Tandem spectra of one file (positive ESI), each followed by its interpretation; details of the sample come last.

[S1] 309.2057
79.055 (144, C6H7+), 81.070 (193, C6H9+), 83.049 (187, C5H7O+), 91.054 (143, C7H7+), 93.070 (230, C7H9+), 95.049 (169, C6H7O+), 95.086 (216, C7H11+), 97.065 (441, C6H9O+), 97.101 (108, C7H13+), 99.044 (159, C5H7O2+), 105.070 (114, C8H9+), 107.049 (137, C7H7O+), 107.086 (166, C8H11+), 109.101 (189, C8H13+), 111.044 (999, C6H7O2+), 119.086 (131, C9H11+), 121.101 (92, C9H13+), 123.081 (160, C8H11O+), 125.096 (119, C8H13O+), 131.086 (90, C10H11+), 133.101 (125, C10H13+), 137.096 (161, C9H13O+), 149.096 (143, C10H13O+), 153.091 (195, C9H13O2+), 161.097 (124, C11H13O+), 273.185 (239, C18H25O2+ (loss of 2 H2O)), 291.195 (599, C18H27O3+ (loss of H2O)), 309.206 (340, C18H29O4+ precursor)
A weak lead: FA 18:4;O2, C18H28O4, [M+H]+. RT = 10.0 min

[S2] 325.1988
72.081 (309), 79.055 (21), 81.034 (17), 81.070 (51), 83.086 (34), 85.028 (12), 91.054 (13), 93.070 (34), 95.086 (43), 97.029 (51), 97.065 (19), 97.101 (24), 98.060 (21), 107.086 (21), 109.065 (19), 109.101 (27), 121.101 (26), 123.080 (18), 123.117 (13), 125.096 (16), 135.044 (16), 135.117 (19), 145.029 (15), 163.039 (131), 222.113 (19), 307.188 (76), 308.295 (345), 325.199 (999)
The ion is C16H30NaO5+. A better scan would help confirm this. RT = 9.9 min

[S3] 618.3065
71.086 (156, C5H11+), 76.022 (370, C2H6NS+), 79.055 (114, C6H7+), 81.070 (154, C6H9+), 83.049 (117, C5H7O+), 93.070 (166, C7H9+), 95.086 (230, C7H11+), 99.081 (118, C6H11O+), 109.101 (429, C8H13+), 116.017 (157, C4H6NOS+), 119.086 (111, C9H11+), 125.096 (120, C8H13O+), 139.112 (755, C9H15O+), 144.012 (119, C5H6NO2S+), 145.061 (550, C5H9N2O3+), 151.112 (300, C10H15O+), 155.107 (304, C9H15O2+), 162.022 (339, C5H8NO3S+), 165.128 (261, C11H17O+), 173.118 (509, C9H17O3+), 179.049 (579), 195.138 (126, C12H19O2+), 233.059 (122), 275.201 (206, C18H27O2+), 293.211 (999, C18H29O3+), 308.091 (400), 311.222 (329, C18H31O4+), 471.252 (137)
Tentative composition C28H48N3O10S+. Likely class: Carboxylic acids and derivatives. RT = 9.9 min

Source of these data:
Sample origin: Solanum lycopersicum
Acquired on: Q Exactive
Preparation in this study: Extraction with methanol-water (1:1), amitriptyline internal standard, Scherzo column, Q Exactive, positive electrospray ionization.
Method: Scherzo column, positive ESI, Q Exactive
Material: Skin
Extract: methanol-water (1:1)
Project: Tomato Endophyte Positive Mode
Accession: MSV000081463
